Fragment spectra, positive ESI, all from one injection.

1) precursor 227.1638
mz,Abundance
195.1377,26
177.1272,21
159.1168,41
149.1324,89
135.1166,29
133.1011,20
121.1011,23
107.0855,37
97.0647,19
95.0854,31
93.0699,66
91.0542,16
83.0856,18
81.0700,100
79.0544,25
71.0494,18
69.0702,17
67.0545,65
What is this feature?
Likely formula C13H22O3 ([M+H]+, ion C13H23O3+). Estimated probability 0.78. Retention 270 s.
Fragment ions: m/z 67.0545 C5H7+; m/z 69.0702 C5H9+; m/z 71.0494 C4H7O+; m/z 79.0544 C6H7+; m/z 81.0700 C6H9+; m/z 83.0856 C6H11+; m/z 91.0542 C7H7+; m/z 93.0699 C7H9+; m/z 95.0854 C7H11+; m/z 97.0647 C6H9O+; m/z 107.0855 C8H11+; m/z 121.1011 C9H13+; m/z 133.1011 C10H13+ (C3H10O3 lost); m/z 135.1166 C10H15+ (C3H8O3 lost); m/z 149.1324 C11H17+ (C2H6O3 lost); m/z 159.1168 C12H15+ (CH8O3 lost); m/z 177.1272 C12H17O+ (CH6O2 lost); m/z 195.1377 C12H19O2+ (CH4O lost)

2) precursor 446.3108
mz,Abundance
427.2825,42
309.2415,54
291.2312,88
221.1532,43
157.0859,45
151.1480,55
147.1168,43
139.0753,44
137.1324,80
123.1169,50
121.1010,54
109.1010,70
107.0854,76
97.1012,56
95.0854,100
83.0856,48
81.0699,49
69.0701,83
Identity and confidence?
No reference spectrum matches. Formula candidates: C23H44NO7+ (89% of fragment height). Assuming C23H44NO7+: assigned ions: 309.2415 C19H33O3+, 221.1532 C14H21O2+, 157.0859 C8H13O3+, 151.1480 C11H19+, 147.1168 C11H15+, 139.0753 C8H11O2+, 137.1324 C10H17+, 123.1169 C9H15+, 121.1010 C9H13+, 109.1010 C8H13+, 107.0854 C8H11+, 97.1012 C7H13+, 95.0854 C7H11+, 83.0856 C6H11+, 81.0699 C6H9+, 69.0701 C5H9+. Retention 269 s.

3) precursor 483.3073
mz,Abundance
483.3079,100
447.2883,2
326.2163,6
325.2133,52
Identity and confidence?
Ion formula probably C28H44NaO5+. Estimated probability 0.54. Retention 271 s.
Fragment ions: m/z 325.2133 C20H30NaO2+; m/z 483.3079 precursor

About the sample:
Source given for the study: environmental samples
MS platform: Q Exactive
Preparation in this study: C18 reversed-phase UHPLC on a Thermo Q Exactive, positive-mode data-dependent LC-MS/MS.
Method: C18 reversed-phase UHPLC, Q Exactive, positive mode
Dataset: EMP 500 Metabolomics
